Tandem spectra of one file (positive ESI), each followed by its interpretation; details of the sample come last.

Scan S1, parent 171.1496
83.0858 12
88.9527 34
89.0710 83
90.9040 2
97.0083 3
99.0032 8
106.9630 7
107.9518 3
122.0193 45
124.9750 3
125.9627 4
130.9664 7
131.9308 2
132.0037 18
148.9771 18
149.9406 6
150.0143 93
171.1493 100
Best ion formula, uncertain: C9H19N2O+. The call may need more than this one scan. Much of the strong signal is not assigned to this ion. Retention 4.4 min.

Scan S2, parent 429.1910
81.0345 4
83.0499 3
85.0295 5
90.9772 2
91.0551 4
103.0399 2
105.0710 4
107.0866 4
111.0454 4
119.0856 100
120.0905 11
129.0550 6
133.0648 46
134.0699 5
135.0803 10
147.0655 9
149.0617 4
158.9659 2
Best ion formula, uncertain: C24H29O7+. Retention 4.4 min.
Assigned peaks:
- 147.0655 C6H11O4+
- 135.0803 C9H11O+
- 133.0648 C9H9O+
- 129.0550 C6H9O3+
- 119.0856 C9H11+

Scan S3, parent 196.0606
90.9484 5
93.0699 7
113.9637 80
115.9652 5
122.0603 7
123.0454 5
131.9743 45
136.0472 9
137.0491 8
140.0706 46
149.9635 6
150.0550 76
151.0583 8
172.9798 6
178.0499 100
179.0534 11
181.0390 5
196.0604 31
Best ion formula, uncertain: C9H10NO4+. The call may need more than this one scan. Retention 4.3 min.
Assigned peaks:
- 196.0604 C9H10NO4+ (precursor)
- 178.0499 C9H8NO3+ (H2O lost)
- 150.0550 C8H8NO2+ (CH2O2 lost)
- 140.0706 C7H10NO2+ (C2O2 lost)
- 122.0603 C7H8NO+ (C2H2O3 lost)
- 93.0699 C7H9+
Possible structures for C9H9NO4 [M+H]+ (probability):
- 2-Hydroxy-7-methoxy-2H-1,4-benzoxazin-3(4H)-one, COc1ccc2c(c1)OC(O)C(=O)N2, p=26%
- none of these, p=74%

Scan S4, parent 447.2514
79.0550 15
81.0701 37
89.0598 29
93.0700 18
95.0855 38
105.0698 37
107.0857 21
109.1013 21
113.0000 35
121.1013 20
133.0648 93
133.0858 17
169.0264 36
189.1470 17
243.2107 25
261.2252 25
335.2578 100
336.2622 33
Best ion formula, uncertain: C22H40O7P+. Retention 4.5 min.
Assigned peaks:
- 335.2578 C21H35O3+
- 243.2107 C18H27+
- 169.0264 C4H10O5P+
- 133.0858 C6H13O3+
- 133.0648 C9H9O+
- 121.1013 C9H13+
- 113.0000 CH6O4P+
- 109.1013 C8H13+
- 107.0857 C8H11+
- 105.0698 C8H9+
- 95.0855 C7H11+
- 93.0700 C7H9+
- 89.0598 C4H9O2+
- 81.0701 C6H9+
- 79.0550 C6H7+
Possible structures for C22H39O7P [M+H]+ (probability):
- CCC=CCC=CCC=CCCCCCCCC(=O)OCC(O)COP(=O)(O)OC (in silico), p=17%
- none of these, p=83%

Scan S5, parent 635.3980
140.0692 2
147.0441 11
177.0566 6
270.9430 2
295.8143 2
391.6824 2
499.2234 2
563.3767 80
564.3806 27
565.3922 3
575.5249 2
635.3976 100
Ion C30H60NaO12+, likely [M+Na]+ of C30H60O12; structure open. Another ion of the same compound would help confirm this. Retention 4.5 min.
Assigned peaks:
- 635.3976 C30H60NaO12+ (precursor)
- 147.0441 C9H7O2+

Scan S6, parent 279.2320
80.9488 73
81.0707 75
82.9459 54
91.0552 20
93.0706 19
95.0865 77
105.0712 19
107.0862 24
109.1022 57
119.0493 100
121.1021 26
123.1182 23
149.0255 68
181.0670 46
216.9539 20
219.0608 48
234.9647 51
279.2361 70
Composition C18H31O2+; not identified further. This scan alone may not settle the call. Retention 4.4 min.

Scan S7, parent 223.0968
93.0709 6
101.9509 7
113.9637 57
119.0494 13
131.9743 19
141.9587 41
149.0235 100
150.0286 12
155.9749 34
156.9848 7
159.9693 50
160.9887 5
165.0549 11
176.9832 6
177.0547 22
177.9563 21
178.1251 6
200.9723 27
Best structure, with high confidence: Diethyl phthalate, CCOC(=O)c1ccccc1C(=O)OCC (C12H14O4, [M+H]+). Much of the strong signal is not assigned to this ion. Retention 4.4 min.

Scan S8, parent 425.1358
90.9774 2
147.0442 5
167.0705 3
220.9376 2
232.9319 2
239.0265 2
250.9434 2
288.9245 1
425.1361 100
Best ion formula, uncertain: C22H26KO6+. Another ion of the same compound would help confirm this. Retention 4.4 min.

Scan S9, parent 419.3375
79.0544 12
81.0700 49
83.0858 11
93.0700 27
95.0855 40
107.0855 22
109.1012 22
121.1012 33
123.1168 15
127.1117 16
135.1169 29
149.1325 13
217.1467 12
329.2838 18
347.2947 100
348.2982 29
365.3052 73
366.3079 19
Mass differences fit 3 H2O to 365.3052. By mass alone: 149.1325 C11H17+, 135.1169 C10H15+, 123.1168 C9H15+, 121.1012 C9H13+, 109.1012 C8H13+, 107.0855 C8H11+, 95.0855 C7H11+, 93.0700 C7H9+, 83.0858 C6H11+, 81.0700 C6H9+, 79.0544 C6H7+. Candidate ion formulas, none certain: C23H47O6+ (87% of fragment height). Retention 4.5 min.

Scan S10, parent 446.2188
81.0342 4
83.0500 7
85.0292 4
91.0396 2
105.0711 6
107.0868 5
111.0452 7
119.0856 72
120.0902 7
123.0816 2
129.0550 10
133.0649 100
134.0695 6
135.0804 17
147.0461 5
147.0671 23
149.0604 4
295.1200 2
Best ion formula, uncertain: C24H32NO7+. Another ion of the same compound would help confirm this. Retention 4.4 min.
Assigned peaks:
- 135.0804 C9H11O+
- 133.0649 C9H9O+
- 129.0550 C6H9O3+
- 119.0856 C9H11+
- 85.0292 C4H5O2+
- 83.0500 C5H7O+

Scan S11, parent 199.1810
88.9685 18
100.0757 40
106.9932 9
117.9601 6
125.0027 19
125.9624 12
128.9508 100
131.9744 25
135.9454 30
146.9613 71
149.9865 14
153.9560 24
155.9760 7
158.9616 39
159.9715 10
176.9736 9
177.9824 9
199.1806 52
Best ion formula, uncertain: C11H23N2O+. The call may need more than this one scan. Much of the strong signal is not assigned to this ion. Retention 4.4 min.

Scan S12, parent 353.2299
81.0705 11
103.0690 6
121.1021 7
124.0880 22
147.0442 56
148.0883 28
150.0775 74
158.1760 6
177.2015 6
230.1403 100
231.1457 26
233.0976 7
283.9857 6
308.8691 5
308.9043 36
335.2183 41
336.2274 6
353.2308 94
Best ion formula, uncertain: C18H34NaO5+. Retention 4.5 min.

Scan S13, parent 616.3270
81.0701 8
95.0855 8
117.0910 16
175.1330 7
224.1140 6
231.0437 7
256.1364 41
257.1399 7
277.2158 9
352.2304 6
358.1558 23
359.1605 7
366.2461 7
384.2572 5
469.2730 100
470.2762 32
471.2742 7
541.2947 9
By mass alone: 95.0855 C7H11+, 81.0701 C6H9+. Retention 4.5 min.

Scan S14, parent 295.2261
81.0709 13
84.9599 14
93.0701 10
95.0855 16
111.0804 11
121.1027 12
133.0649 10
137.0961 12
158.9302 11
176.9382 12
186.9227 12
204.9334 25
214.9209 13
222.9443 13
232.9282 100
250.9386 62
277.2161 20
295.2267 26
Best ion formula, uncertain: C18H31O3+. Much of the strong signal is not assigned to this ion. Retention 4.4 min.

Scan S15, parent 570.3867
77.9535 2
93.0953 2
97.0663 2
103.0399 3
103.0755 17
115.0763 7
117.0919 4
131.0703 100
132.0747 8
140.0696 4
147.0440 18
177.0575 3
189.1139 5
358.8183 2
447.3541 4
By mass alone: 115.0763 C6H11O2+, 103.0755 C5H11O2+. Retention 4.3 min.

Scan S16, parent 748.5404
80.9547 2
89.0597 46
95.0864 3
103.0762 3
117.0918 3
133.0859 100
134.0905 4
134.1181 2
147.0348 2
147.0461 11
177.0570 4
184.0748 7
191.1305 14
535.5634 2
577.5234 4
Best ion formula, uncertain: C36H78NO14+. Likely class: Organooxygen compounds. Retention 4.5 min.
Assigned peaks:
- 191.1305 C12H17NO+•
- 184.0748 C12H10NO+
- 133.0859 C6H13O3+
- 89.0597 C4H9O2+

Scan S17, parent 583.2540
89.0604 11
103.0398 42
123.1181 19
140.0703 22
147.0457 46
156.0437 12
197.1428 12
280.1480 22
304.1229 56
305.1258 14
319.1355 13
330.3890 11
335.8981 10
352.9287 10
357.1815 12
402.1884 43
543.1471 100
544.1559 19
Best ion formula, uncertain: C30H40NaO10+. This scan alone may not settle the call. Retention 4.4 min.

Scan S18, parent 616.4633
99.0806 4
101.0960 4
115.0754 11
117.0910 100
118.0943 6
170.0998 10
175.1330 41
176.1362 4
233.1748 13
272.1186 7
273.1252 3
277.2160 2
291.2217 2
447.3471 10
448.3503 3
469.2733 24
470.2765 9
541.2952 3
Likely PPG (10), CC(O)COC(C)COC(C)COC(C)COC(C)COC(C)COC(C)COC(C)COC(C)COC(C)CO (C30H62O11, [M+NH4]+). Likely class: Organooxygen compounds. Retention 4.4 min.
Assigned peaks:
- 233.1748 C12H25O4+
- 175.1330 C9H19O3+
- 117.0910 C6H13O2+
- 115.0754 C6H11O2+
Possible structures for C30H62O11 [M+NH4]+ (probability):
- PPG (10), CC(O)COC(C)COC(C)COC(C)COC(C)COC(C)COC(C)COC(C)COC(C)COC(C)CO, p=76%
- none of these, p=24%

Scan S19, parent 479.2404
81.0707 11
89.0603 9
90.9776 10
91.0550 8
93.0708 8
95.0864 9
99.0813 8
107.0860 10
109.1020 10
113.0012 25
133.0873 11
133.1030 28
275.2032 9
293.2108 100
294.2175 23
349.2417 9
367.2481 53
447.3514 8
By mass alone: 109.1020 C8H13+, 107.0860 C8H11+, 99.0813 C6H11O+, 95.0864 C7H11+, 93.0708 C7H9+, 91.0550 C7H7+, 89.0603 C4H9O2+, 81.0707 C6H9+. Retention 4.4 min.

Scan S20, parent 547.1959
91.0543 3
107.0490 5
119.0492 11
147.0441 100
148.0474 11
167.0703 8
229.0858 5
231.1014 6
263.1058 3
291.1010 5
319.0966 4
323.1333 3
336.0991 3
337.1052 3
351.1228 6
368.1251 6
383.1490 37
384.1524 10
Ion C31H31O9+, likely [M+H]+ of C31H30O9; structure open. Retention 4.4 min.
Assigned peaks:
- 383.1490 C22H23O6+
- 351.1228 C21H19O5+
- 291.1010 C19H15O3+
- 231.1014 C14H15O3+
- 229.0858 C14H13O3+
- 167.0703 C9H11O3+
- 147.0441 C9H7O2+
- 119.0492 C8H7O+
- 107.0490 C7H7O+

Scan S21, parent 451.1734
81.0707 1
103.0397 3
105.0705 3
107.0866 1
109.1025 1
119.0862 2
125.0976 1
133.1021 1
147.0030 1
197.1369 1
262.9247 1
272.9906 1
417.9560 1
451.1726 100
Best ion formula, uncertain: C24H28NaO7+. This scan alone may not settle the call. Retention 4.3 min.
Assigned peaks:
- 451.1726 C24H28NaO7+ (precursor)
- 133.1021 C10H13+
- 119.0862 C9H11+
- 105.0705 C8H9+
- 103.0397 C4H7O3+
- 81.0707 C6H9+

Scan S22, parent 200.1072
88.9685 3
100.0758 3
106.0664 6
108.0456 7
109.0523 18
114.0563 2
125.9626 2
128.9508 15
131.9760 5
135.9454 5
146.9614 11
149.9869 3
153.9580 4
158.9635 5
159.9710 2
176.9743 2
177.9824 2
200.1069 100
Composition C13H14NO+; not identified further. This scan alone may not settle the call. Retention 4.3 min.

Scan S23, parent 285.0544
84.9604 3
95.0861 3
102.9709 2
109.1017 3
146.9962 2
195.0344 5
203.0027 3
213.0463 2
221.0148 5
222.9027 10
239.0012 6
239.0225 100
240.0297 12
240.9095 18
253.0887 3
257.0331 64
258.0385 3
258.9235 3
Likely metal adduct ion. Retention 4.3 min.

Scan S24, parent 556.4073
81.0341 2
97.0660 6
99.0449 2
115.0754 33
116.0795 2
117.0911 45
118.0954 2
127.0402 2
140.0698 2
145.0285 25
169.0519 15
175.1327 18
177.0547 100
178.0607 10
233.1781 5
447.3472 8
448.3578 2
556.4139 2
Ion C27H58NO10+, likely [M+NH4]+ of C27H54O10; structure open. This scan alone may not settle the call. Retention 4.3 min.
Assigned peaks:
- 177.0547 C10H9O3+
- 175.1327 C9H19O3+
- 169.0519 C11H7NO+•
- 145.0285 C9H5O2+
- 117.0911 C6H13O2+
- 115.0754 C6H11O2+

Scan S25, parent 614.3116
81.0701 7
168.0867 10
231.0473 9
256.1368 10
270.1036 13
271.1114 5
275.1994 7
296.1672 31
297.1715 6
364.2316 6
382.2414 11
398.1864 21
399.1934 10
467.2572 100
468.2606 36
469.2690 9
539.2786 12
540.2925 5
Ion C29H48N3O9S+, likely [M+H]+ of C29H47N3O9S; structure open. Likely class: Carboxylic acids and derivatives. Another ion of the same compound would help confirm this. Retention 4.3 min.
Assigned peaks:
- 539.2786 C27H43N2O7S+ (C2H5NO2 lost)
- 469.2690 C27H37N2O5+
- 467.2572 C24H39N2O5S+
- 399.1934 C19H31N2O5S+
- 382.2414 C21H36NO3S+
- 296.1672 C16H26NO2S+
- 270.1036 C18H12N3+
- 256.1368 C13H22NO2S+
- 231.0473 C13H11O2S+
- 168.0867 C5H14NO5+
- 81.0701 C6H9+

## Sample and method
Species: Zea mays
Mass spectrometer: Q-Exactive
Study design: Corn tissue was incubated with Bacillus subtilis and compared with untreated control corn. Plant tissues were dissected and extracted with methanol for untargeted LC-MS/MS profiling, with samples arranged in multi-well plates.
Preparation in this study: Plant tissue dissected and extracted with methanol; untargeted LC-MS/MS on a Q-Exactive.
This injection: extract: methanol; material: corn plant tissue; treatment: untreated control
Data set: Corn-Bacillus Interaction V
